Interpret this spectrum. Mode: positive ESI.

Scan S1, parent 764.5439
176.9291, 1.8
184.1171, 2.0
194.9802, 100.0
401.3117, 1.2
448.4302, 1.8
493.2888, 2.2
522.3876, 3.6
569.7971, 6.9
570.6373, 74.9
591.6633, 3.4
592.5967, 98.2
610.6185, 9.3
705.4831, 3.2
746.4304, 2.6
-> Tentative composition C40H79NO10P+. This scan alone may not settle the call. Some main peaks are unassigned, so the spectrum may be mixed. Elutes at 16.2 min.

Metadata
Sample origin: Homo sapiens
Acquired on: LTQ Orbitrap Velos
Preparation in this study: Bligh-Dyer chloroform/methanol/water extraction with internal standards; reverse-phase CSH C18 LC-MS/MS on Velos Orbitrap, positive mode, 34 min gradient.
Sample: time: 48 h; material: cells; strain: HEK293T; treatment: viral protein N plasmid
Data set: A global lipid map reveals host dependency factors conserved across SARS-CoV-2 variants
